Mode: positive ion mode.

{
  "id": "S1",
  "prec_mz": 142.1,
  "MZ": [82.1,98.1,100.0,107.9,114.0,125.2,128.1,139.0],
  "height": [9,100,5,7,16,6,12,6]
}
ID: Ion formula probably C6H12N3O+. Observed at 16.7 min. CE 35.

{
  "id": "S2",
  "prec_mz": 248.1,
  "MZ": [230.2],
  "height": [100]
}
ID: Ion formula probably C11H22NO5+. This scan alone may not settle the call. Observed at 14.9 min. CE 35.

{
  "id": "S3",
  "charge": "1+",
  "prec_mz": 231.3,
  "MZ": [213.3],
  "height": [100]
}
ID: Ion formula probably C14H32NO+. The selected precursor is its M+1 isotope peak. Observed at 30.7 min. CE 35.

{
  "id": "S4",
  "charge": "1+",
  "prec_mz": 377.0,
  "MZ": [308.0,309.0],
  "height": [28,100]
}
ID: Likely inorganic or metal-containing ion. This scan alone may not settle the call. Estimated probability 0.78. Observed at 24.0 min. CE 35.

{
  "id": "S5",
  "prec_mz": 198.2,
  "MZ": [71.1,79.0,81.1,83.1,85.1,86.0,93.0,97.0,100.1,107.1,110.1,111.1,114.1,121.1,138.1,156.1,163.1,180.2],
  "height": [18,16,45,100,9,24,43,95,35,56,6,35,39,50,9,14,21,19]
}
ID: Ion formula probably C12H24NO+. Observed at 29.5 min. CE 35.

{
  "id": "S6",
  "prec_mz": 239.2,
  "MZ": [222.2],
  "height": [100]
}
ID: Ion formula probably C14H27N2O+. This scan alone may not settle the call. Observed at 24.3 min. CE 35.

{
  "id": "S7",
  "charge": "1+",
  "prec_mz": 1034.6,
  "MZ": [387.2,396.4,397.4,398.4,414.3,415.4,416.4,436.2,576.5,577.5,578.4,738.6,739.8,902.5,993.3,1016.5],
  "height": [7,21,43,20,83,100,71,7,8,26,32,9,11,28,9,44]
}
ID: Likely formula C50H85NO22 ([M+H-H2O]+, ion C50H84NO21+). This scan alone may not settle the call. Estimated probability 0.84. Observed at 21.3 min. CE 35.
Ranked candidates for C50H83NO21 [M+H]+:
- Tomatine, CC1CCC2(NC1)OC1CC3C4CCC5CC(OC6OC(CO)C(OC7OC(CO)C(O)C(OC8OCC(O)C(O)C8O)C7OC7OC(CO)C(O)C(O)C7O)C(O)C6O)CCC5(C)C4CCC3(C)C1C2C: 0.19
- not listed: 0.81

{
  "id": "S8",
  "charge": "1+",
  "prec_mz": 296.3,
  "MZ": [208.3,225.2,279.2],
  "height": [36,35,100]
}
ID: Ion formula C17H34N3O+; adduct and structure open. Estimated probability 0.90. Observed at 19.5 min. CE 35.

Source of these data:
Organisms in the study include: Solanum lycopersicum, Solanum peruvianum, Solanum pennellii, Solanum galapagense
Acquired on: LTQ-FT (Thermo Fisher Scientific)
Run details: tissue: fruit; cultivar: LA0716; organism: Solanum pennellii
Title: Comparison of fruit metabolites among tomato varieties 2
